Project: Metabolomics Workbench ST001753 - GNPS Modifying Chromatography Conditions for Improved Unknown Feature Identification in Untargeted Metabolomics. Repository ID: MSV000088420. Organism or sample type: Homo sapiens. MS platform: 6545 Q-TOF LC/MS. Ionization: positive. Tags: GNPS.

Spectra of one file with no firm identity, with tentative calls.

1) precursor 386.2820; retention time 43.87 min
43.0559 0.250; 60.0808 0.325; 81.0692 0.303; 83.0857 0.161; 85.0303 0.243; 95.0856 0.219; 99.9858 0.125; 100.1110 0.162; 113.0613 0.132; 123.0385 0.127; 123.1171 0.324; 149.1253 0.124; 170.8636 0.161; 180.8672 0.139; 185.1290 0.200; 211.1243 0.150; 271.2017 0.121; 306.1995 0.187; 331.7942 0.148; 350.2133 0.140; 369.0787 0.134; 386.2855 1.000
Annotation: Fragments with one fitting formula: 123.1171 C9H15+, 95.0856 C7H11+, 83.0857 C6H11+, 60.0808 C3H10N+. No confident formula. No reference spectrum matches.

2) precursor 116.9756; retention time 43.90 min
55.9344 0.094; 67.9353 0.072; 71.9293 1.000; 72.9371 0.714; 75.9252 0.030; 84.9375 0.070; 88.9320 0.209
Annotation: Reads as inorganic or metal-containing ion.

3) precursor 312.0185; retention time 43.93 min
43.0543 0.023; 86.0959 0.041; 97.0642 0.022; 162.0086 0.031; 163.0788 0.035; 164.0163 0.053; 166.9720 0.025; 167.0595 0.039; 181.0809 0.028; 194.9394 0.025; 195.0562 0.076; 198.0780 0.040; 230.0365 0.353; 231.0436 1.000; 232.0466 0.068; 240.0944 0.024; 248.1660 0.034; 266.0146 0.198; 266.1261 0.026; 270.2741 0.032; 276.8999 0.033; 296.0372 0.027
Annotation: Tentatively 4`-Hydroxy Diclofenac, O=C(O)Cc1ccccc1Nc1c(Cl)cc(O)cc1Cl (C14H11Cl2NO3, [M+H]+).
Peaks: m/z 195.0562 C11H12ClO+ | m/z 230.0365 C13H9ClNO+ | m/z 231.0436 C13H10ClNO+•
Structure candidates for C14H11Cl2NO3 [M+H]+, most likely first: 4`-Hydroxy Diclofenac, O=C(O)Cc1ccccc1Nc1c(Cl)cc(O)cc1Cl 57% | 5-Hydroxy Diclofenac, O=C(O)Cc1cc(O)ccc1Nc1c(Cl)cccc1Cl 14% | 3'-hydroxydiclofenac, O=C(O)Cc1ccccc1Nc1c(Cl)ccc(O)c1Cl 8% | something else 21%

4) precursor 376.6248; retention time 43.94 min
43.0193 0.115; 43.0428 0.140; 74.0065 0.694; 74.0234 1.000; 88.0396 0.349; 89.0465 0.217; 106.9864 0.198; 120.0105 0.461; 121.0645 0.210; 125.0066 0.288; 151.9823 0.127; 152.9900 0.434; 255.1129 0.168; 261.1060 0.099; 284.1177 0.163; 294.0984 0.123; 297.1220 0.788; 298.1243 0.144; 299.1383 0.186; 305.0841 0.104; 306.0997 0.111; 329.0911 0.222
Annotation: Fragments with one fitting formula: 121.0645 C8H9O+, 88.0396 C3H6NO2+, 74.0234 C2H4NO2+. No confident formula. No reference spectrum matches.

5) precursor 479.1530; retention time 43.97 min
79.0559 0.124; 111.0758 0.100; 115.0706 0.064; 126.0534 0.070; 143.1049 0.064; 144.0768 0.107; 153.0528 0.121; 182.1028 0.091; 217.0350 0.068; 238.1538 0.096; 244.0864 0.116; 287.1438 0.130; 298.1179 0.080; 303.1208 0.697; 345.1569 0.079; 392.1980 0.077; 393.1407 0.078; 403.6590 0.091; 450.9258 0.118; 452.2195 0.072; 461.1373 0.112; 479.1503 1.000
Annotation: Losses from the precursor: C6H8O6 to 303.1208. Fragments with one fitting formula: 144.0768 C5H10N3O2+. No confident formula. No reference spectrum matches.

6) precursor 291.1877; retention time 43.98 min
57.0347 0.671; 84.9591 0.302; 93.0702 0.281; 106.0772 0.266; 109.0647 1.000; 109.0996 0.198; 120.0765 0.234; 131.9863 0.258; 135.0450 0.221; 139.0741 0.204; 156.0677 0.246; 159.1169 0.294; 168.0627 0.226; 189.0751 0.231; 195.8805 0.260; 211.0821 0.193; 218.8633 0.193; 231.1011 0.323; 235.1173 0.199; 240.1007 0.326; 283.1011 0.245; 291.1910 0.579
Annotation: Fragments with one fitting formula: 159.1169 C12H15+, 93.0702 C7H9+. No confident formula. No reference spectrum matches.

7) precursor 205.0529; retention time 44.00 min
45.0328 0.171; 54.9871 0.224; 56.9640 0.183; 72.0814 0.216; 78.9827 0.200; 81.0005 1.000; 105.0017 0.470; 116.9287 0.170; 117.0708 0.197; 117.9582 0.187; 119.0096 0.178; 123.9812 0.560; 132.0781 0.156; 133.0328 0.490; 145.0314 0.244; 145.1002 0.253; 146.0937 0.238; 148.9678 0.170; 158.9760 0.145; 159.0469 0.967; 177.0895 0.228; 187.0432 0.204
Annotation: Ion formula probably C8H13O4S+.

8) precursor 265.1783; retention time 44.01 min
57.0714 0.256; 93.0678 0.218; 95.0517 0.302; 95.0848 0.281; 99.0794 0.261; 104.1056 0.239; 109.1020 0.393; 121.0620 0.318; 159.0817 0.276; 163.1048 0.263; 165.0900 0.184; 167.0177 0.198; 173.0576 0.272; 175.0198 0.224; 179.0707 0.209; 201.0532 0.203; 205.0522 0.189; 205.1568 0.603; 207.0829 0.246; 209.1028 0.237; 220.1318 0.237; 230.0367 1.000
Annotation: Losses from the precursor: C2H4O2 to 205.1568. No confident formula. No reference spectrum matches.
